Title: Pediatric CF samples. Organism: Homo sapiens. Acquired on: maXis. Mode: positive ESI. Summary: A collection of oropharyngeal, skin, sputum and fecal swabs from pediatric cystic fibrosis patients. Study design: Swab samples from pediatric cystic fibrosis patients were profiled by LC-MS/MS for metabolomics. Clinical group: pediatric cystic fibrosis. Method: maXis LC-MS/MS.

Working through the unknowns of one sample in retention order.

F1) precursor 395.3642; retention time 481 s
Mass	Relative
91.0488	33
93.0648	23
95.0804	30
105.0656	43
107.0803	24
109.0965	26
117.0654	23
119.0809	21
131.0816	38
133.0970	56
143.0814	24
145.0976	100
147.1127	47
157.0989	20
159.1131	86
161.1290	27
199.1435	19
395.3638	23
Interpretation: Ion formula probably C29H47+. A better scan would help confirm this. Some main peaks are unassigned, so the spectrum may be mixed.

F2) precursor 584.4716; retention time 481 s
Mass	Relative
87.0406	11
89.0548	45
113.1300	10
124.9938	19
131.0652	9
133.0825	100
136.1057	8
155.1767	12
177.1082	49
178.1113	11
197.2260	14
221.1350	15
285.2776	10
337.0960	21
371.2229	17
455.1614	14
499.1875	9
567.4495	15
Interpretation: Ion formula probably C30H66NO9+. Some main peaks are unassigned, so the spectrum may be mixed.

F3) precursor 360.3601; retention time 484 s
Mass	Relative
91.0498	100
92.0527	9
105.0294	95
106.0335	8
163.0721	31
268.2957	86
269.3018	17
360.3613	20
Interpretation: Ion formula C25H46N+; adduct and structure open. A better scan would help confirm this. Some main peaks are unassigned, so the spectrum may be mixed.

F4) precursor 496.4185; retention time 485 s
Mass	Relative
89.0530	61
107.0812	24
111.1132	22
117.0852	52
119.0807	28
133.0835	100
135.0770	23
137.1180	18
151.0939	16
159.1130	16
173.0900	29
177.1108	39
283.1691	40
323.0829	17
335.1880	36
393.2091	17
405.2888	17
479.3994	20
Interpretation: Ion formula probably C26H58NO7+. Some main peaks are unassigned, so the spectrum may be mixed.

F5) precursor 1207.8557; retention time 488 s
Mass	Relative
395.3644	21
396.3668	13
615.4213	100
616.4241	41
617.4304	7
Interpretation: Ion formula probably C70H120NaO14+. Another ion of the same compound would help confirm this. Some main peaks are unassigned, so the spectrum may be mixed.

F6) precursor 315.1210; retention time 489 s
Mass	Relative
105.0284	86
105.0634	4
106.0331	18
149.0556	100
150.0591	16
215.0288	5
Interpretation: Ion formula C18H19O5+; adduct and structure open. A better scan would help confirm this. Some main peaks are unassigned, so the spectrum may be mixed.

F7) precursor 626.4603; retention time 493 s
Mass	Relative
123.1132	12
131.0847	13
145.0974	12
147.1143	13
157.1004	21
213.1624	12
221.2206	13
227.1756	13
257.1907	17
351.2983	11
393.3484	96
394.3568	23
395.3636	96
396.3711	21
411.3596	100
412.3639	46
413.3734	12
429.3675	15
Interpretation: Ion formula probably C35H64NO8+. A better scan would help confirm this.

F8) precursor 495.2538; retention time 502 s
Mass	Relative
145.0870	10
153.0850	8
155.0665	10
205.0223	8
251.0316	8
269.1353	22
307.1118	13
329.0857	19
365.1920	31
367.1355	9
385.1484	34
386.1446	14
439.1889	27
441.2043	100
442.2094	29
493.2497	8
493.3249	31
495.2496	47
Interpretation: Ion formula probably C24H40NaO9+. Another ion of the same compound would help confirm this. Some main peaks are unassigned, so the spectrum may be mixed.

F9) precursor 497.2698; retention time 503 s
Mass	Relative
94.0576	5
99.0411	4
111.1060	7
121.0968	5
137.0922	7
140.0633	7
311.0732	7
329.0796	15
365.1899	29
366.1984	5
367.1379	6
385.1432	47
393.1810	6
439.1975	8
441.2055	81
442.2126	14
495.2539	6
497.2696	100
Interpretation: Ion formula probably C24H42NaO9+. Another ion of the same compound would help confirm this.

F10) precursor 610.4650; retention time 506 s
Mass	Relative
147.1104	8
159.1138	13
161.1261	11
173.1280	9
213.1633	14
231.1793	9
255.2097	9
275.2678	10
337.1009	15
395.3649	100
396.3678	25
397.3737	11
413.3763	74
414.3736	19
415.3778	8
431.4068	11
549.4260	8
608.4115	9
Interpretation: Likely formula C35H60O7 ([M+NH4]+, ion C35H64NO7+).

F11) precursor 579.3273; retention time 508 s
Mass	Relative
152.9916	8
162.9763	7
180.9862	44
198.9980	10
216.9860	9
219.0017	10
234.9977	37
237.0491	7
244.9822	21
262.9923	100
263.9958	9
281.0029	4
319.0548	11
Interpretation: Ion formula probably C28H52O10P+. A better scan would help confirm this. Some main peaks are unassigned, so the spectrum may be mixed.

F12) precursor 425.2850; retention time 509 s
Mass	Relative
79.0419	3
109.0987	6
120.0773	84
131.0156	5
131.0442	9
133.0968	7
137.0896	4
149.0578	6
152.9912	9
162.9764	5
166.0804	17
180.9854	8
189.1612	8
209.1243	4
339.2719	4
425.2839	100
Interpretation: [M+Na]+ of C22H42O6; a weak lead is Span 40, CCCCCCCCCCCCCCCC(=O)OCC(O)C1OCC(O)C1O or something close to it. A better scan would help confirm this. (p = 0.56).
Ranked candidates for C22H42O6 [M+Na]+: Span 40, CCCCCCCCCCCCCCCC(=O)OCC(O)C1OCC(O)C1O 56%; other 44%
Peak formulas, by exact mass: 425.2839 = C22H42NaO6+ precursor; 149.0578 = C7H10NaO2+

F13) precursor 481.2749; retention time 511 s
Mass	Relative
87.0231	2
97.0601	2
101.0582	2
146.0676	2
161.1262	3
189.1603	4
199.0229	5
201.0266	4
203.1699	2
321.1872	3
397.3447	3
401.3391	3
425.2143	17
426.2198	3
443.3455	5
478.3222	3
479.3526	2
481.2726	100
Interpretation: Mass differences fit C4H8 to 425.2143.

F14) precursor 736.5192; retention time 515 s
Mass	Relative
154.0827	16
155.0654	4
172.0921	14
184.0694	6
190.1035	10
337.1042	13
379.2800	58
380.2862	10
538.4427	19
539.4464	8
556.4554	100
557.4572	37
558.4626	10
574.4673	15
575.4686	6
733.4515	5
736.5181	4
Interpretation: Likely formula C38H73NO12 ([M+H]+, ion C38H74NO12+). (p = 0.77).
Ranked candidates for C38H73NO12 [M+H]+: CCCCCCCCCCCCCCCCCCCCCCC(O)C(=O)NC(COC1OC(CO)C(O)C(O)C1O)C(O)C(O)CCCC(=O)O (in silico) 13%; other 87%
Peak formulas, by exact mass: 574.4673 = C32H64NO7+; 556.4554 = C32H62NO6+; 538.4427 = C32H60NO5+

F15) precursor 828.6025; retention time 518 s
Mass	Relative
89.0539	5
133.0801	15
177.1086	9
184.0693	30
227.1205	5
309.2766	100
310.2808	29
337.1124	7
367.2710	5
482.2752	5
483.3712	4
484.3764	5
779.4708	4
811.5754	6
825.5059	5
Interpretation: [M+NH4]+ of C42H82O14; a weak lead is CCCCCCCCC=CCCCCCCCC(=O)OCCOCCOCCOCCOCCOCCOCCOCCOCCOCCOCCOCCO or something close to it. A better scan would help confirm this. (p = 0.52).
Ranked candidates for C42H82O14 [M+NH4]+: CCCCCCCCC=CCCCCCCCC(=O)OCCOCCOCCOCCOCCOCCOCCOCCOCCOCCOCCOCCO 52%; CCCCCCCCC=CCCCCCCCC(=O)C(O)COCCOCCOCCOCCOCCOCCOCCOCCOCCOCCOCCO 4%; other 44%
Peak formulas, by exact mass: 811.5754 = C42H83O14+ (NH3 lost); 337.1124 = C13H21O10+; 309.2766 = C20H37O2+

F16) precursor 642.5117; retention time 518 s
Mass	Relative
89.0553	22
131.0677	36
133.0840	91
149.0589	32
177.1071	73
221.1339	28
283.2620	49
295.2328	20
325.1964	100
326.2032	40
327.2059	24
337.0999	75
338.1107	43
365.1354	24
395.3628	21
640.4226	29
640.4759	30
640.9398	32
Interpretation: Ion formula C33H72NO10+; adduct and structure open. A better scan would help confirm this. Some main peaks are unassigned, so the spectrum may be mixed.

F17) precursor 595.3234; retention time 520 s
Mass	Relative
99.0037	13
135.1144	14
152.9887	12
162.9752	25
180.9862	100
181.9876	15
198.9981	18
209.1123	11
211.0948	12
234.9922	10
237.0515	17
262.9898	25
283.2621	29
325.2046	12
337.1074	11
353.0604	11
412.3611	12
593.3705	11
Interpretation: Unassigned.

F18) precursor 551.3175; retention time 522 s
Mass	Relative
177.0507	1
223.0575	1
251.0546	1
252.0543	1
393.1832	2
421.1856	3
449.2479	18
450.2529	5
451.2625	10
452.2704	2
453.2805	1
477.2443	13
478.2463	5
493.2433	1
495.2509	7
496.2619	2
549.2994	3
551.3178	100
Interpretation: Ion formula probably C28H48NaO9+. Another ion of the same compound would help confirm this.

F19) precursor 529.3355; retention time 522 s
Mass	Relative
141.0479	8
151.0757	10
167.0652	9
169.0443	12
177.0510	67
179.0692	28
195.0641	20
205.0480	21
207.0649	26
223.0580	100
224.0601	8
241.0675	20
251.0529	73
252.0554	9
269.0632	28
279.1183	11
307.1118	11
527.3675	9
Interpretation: Ion formula probably C28H49O9+. Another ion of the same compound would help confirm this.

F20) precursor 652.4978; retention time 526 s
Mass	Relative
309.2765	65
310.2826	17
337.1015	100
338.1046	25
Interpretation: Ion formula C34H70NO10+; adduct and structure open.

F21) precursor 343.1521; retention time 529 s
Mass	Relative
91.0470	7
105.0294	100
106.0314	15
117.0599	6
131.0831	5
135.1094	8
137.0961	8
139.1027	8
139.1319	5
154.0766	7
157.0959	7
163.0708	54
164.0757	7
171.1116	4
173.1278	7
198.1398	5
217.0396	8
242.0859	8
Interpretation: Ion formula C20H23O5+; adduct and structure open. Some main peaks are unassigned, so the spectrum may be mixed.

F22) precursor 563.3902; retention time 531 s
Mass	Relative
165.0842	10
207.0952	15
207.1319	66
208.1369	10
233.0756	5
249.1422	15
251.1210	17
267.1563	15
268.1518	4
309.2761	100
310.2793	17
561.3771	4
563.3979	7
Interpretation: Ion formula probably C31H56NaO7+. Another ion of the same compound would help confirm this. Some main peaks are unassigned, so the spectrum may be mixed.

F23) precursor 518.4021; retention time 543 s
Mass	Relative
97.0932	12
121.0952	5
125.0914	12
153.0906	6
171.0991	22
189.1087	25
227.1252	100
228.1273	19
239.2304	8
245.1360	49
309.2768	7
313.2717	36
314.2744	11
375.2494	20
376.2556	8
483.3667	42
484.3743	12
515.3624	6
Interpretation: Ion formula probably C28H56NO7+. A better scan would help confirm this. Some main peaks are unassigned, so the spectrum may be mixed.

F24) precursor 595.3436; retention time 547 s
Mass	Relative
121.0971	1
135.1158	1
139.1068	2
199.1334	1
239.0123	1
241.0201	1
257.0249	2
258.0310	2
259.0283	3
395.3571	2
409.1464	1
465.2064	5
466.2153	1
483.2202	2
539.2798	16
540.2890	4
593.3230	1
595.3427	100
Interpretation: Mass differences fit C4H8 to 539.2798. Small ions: 135.1158 C10H15+, 121.0971 C4H13N2O2+.

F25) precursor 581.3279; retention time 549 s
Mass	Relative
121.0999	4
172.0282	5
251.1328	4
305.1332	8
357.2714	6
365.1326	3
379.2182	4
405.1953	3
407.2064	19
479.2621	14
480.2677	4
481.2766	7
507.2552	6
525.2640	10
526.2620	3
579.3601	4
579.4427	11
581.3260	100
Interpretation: Ion formula probably C33H43F2N4O3+. (p = 0.58).
Ranked candidates for C33H42F2N4O3 [M+H]+: Cc1nc(N)c(-c2cnc(CCCc3ccc(F)cc3)c(F)c2)c(N2CCC(C)(C)CC2)c1C(OC(C)(C)C)C(=O)O 18%; other 82%
Peak formulas, by exact mass: 581.3260 = C33H43F2N4O3+ precursor; 525.2640 = C29H35F2N4O3+ (C4H8 lost); 507.2552 = C29H33F2N4O2+ (C4H10O lost); 407.2064 = C23H27N4O3+; 365.1326 = C23H19F2O2+; 357.2714 = C20H35F2N2O+; 172.0282 = C6H5FN2O3+•; 121.0999 = C9H13+
